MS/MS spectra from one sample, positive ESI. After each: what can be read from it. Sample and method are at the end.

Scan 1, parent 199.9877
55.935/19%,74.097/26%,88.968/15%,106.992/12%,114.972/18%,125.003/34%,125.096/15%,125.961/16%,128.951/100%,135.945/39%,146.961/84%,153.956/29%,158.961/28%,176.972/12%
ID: Likely inorganic or metal-containing ion. Confidence 0.80. Elutes at 3.9 min.

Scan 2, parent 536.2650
148.004/100%,411.250/35% (C24H36NaO4+),518.253/17% (C26H41NNaO6S+),536.268/20% (C26H43NNaO7S+ (precursor))
ID: Tentatively CC(CCC(=O)NCCS(=O)(=O)O)C1CCC2C3C(O)CC4CC(O)CCC4(C)C3CC(=O)C12C or a related isomer (C26H43NO7S, [M+Na]+). Confidence 0.64. Elutes at 3.9 min.

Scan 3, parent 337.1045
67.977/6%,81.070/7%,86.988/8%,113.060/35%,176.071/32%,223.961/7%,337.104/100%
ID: Best ion formula, uncertain: C18H18NaO5+. Elutes at 3.8 min.

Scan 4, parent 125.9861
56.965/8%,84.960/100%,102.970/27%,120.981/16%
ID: Likely calcium adduct ion: CaC3H4NO2+. Confidence 0.65. Elutes at 4.0 min.

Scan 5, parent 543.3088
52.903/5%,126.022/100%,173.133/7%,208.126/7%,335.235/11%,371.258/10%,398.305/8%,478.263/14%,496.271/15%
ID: Ranked ion formulas (unconfirmed): C27H47N2O7S+ (86% of fragment height). By mass alone: 173.133 C13H17+. Elutes at 3.9 min.

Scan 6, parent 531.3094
126.022/100% (C2H8NO3S+),208.064/6% (C7H14NO4S+),227.144/8% (C16H19O+),307.239/7% (C18H31N2O2+),317.226/15%,335.236/48%,336.240/7%,353.247/27%,371.257/10% (C24H35O3+),460.251/22% (C26H38NO4S+),478.262/41% (C26H40NO5S+),479.266/8%,496.272/49% (C26H42NO6S+),497.276/6%
ID: Best ion formula, uncertain: C26H47N2O7S+. Confidence 0.67. Elutes at 3.8 min.
Candidates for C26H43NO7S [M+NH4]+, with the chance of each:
CC(CCC(=O)NCCS(=O)(=O)O)C1CCC2C3C(=O)C(O)C4CC(O)CCC4(C)C3CCC12C (in silico) (14%)
other (86%)

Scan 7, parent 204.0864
60.045/100% (C2H6NO+),84.960/9%,85.029/11% (C4H5O2+),139.982/14%,163.002/5%,204.087/13% (C8H14NO5+ (precursor))
ID: Best ion formula, uncertain: C8H14NO5+. This spectrum alone may not be enough to confirm it. Confidence 0.84. Elutes at 4.0 min.

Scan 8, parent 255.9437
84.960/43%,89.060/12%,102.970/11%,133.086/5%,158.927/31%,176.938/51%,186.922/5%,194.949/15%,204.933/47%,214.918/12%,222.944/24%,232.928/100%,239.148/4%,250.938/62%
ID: Likely inorganic or metal-containing ion. Confidence 0.80. Elutes at 3.8 min.

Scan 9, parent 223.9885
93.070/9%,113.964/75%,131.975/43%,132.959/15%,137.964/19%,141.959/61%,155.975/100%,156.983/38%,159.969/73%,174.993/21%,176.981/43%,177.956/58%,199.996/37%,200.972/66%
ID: Likely inorganic or metal-containing ion. Confidence 0.80. Elutes at 3.9 min.

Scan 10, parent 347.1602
85.028/15% (C4H5O2+),87.044/8% (C4H7O2+),96.045/10% (C5H6NO+),115.039/27% (C5H7O3+),136.076/10% (C8H10NO+),148.076/20% (C9H10NO+),174.092/30% (C11H12NO+),188.071/10% (C11H10NO2+),191.081/100% (C10H11N2O2+),212.093/7%,215.118/24% (C13H15N2O+),216.102/44% (C13H14NO2+),231.113/30% (C13H15N2O2+),329.148/20% (C18H21N2O4+)
ID: Ion C18H23N2O5+, likely [M+H]+ of C18H22N2O5; structure open. A better scan would help confirm this. Confidence 0.78. Elutes at 4.0 min.

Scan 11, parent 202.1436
114.128/100% (C7H16N+),156.138/12% (C9H18NO+),160.133/14% (C8H18NO2+)
ID: [M+H]+ of C10H19NO3, probably N-Acetylaminooctanoic acid, CCCCCCC(NC(C)=O)C(=O)O. Likely class: Carboxylic acids and derivatives. Confidence 0.73. Elutes at 3.9 min.
Candidates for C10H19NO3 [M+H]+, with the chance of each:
N-Acetylaminooctanoic acid, CCCCCCC(NC(C)=O)C(=O)O (73%)
other (27%)

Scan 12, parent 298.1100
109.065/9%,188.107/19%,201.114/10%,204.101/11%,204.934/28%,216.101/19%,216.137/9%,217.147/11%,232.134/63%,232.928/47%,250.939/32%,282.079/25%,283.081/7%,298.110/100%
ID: Likely calcium adduct ion: CaC8H24N3O4S+. Confidence 0.52. Elutes at 3.9 min.

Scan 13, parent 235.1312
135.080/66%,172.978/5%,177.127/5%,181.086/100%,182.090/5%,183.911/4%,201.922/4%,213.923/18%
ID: Best ion formula, uncertain: C12H20NaO3+. This ion alone may not settle the call. Elutes at 3.9 min.

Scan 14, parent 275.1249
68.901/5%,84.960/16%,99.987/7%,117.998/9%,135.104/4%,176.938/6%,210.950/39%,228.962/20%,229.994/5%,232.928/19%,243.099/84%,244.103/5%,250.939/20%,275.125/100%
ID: Best ion formula, uncertain: C14H20NaO4+. Elutes at 3.8 min.

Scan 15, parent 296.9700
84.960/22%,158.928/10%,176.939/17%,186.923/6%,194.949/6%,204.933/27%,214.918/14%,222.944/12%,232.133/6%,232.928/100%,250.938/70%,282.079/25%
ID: Likely inorganic or metal-containing ion. Confidence 0.80. Elutes at 3.9 min.

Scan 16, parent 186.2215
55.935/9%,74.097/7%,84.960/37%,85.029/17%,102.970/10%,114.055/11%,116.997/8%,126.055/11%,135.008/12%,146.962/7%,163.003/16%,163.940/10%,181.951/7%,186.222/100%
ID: Best ion formula, uncertain: C12H28N+. This spectrum alone may not be enough to confirm it. Much of the strong signal is not assigned to this ion. Elutes at 3.9 min.

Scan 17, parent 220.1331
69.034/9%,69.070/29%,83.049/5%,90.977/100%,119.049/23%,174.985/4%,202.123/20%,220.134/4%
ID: Ion C13H18NO2+, likely [M+H]+ of C13H17NO2; structure open. Much of the strong signal is not assigned to this ion. Elutes at 3.8 min.

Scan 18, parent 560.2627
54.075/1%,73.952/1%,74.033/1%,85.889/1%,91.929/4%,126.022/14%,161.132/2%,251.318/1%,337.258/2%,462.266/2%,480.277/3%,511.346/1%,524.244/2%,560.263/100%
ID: Ranked ion formulas (unconfirmed): C28H43NNaO7S+ (56% of fragment height). By mass alone: 161.132 C12H17+. Elutes at 3.8 min.

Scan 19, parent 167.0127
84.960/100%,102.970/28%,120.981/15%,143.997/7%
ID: Likely inorganic or metal-containing ion. Confidence 0.80. Elutes at 4.0 min.

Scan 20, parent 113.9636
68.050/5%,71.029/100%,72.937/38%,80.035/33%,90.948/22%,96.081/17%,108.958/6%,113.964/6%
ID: Likely iron adduct ion: FeC2H4NO+. A better scan would help confirm this. Confidence 0.95. Elutes at 3.9 min.

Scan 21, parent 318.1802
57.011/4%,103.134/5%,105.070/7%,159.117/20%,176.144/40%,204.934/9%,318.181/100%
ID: Ranked ion formulas (unconfirmed): C17H24N3O3+ (65% of fragment height). By mass alone: 159.117 C12H15+, 105.070 C8H9+. Elutes at 3.9 min.

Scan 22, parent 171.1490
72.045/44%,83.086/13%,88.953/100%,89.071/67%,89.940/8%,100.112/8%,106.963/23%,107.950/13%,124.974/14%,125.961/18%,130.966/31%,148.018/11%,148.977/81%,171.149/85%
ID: The ion is C9H19N2O+. A better scan would help confirm this. Much of the strong signal is not assigned to this ion. Elutes at 4.0 min.

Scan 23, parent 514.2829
126.022/100% (C2H8NO3S+),199.148/8% (C15H19+),208.064/9% (C7H14NO4S+),227.143/16% (C16H19O+),235.148/11% (C18H19+),253.159/9% (C18H21O+),307.241/10% (C23H31+),317.226/19% (C24H29+),335.236/64% (C24H31O+),336.242/8%,353.248/28% (C24H33O2+),460.252/18% (C26H38NO4S+),478.262/31% (C26H40NO5S+),496.272/12% (C26H42NO6S+)
ID: [M+H]+ of C26H43NO7S; best candidate, uncertain: 7-oxo-taurodeoxycholate, CC(CCC(=O)NCCS(=O)(=O)O)C1CCC2C3C(=O)CC4CC(O)CCC4(C)C3CC(O)C12C. Likely class: Steroids and steroid derivatives. Confidence 0.53. Elutes at 3.8 min.
Candidates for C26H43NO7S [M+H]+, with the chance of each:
7-oxo-taurodeoxycholate, CC(CCC(=O)NCCS(=O)(=O)O)C1CCC2C3C(=O)CC4CC(O)CCC4(C)C3CC(O)C12C (53%)
other (47%)

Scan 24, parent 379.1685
202.122/100% (C13H16NO+),203.125/5%,216.138/24% (C14H18NO+),217.145/11% (C14H19NO+•),234.094/9% (C13H16NOS+),379.168/13% (C19H27N2O4S+ (precursor))
ID: Best ion formula, uncertain: C19H27N2O4S+. A better scan would help confirm this. Confidence 0.89. Elutes at 3.8 min.
Candidates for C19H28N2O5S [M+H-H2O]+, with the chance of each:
CC(C)(CO)C(O)C(=O)NCCC(=O)NCCSC(=O)Cc1ccccc1 (in silico) (11%)
other (89%)

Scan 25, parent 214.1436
69.070/18% (C5H9+),83.049/8% (C5H7O+),84.960/42%,88.076/19% (C4H10NO+),100.076/9% (C5H10NO+),111.117/18% (C8H15+),126.128/26% (C8H16N+),154.122/8% (C9H16NO+),158.927/8%,168.138/100% (C10H18NO+),172.134/14% (C9H18NO2+),176.938/27%,194.949/17%,214.144/69% (C11H20NO3+ (precursor))
ID: Ion C11H20NO3+, likely [M+H]+ of C11H19NO3; structure open. Confidence 0.90. Elutes at 3.9 min.

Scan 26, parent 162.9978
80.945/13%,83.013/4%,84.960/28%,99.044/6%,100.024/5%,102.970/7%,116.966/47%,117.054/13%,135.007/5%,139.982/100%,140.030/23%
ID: Likely inorganic or metal-containing ion. A better scan would help confirm this. Confidence 0.78. Elutes at 3.9 min.

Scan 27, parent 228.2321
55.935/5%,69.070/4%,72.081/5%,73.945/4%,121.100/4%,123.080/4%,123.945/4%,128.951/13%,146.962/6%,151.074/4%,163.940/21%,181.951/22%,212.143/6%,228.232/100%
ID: Likely inorganic or metal-containing ion. Confidence 0.80. Elutes at 3.9 min.

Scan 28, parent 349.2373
61.029/15% (C2H5O2+),95.085/18% (C7H11+),97.065/43% (C6H9O+),119.085/19% (C9H11+),121.065/44% (C8H9O+),123.081/21% (C8H11O+),133.101/17% (C10H13+),135.117/23% (C10H15+),145.101/19% (C11H13+),173.133/19% (C13H17+),269.189/26% (C19H25O+),295.204/38%,313.215/30% (C21H29O2+),349.237/100% (C21H33O4+ (precursor))
ID: [M+H]+ of C21H32O4; best candidate, uncertain: 20beta-dihydrocorticosterone, CC12CCC(=O)C=C1CCC1C2C(O)CC2(C)C(C(O)CO)CCC12. Confidence 0.52. Elutes at 3.9 min.
Candidates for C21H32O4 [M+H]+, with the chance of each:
20beta-dihydrocorticosterone, CC12CCC(=O)C=C1CCC1C2C(O)CC2(C)C(C(O)CO)CCC12 (52%)
CC12CCC3C(CCC4=CC(=O)CC(O)C43C)C1CCC2C(O)CO (5%)
other (43%)

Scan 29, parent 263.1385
84.081/58% (C5H10N+),85.065/7% (C5H9O+),119.049/100% (C8H7O+),127.087/6% (C6H11N2O+),136.076/18% (C8H10NO+),246.112/4% (C14H16NO3+)
ID: Best ion formula, uncertain: C14H19N2O3+. This spectrum alone may not be enough to confirm it. Confidence 0.77. Elutes at 4.0 min.
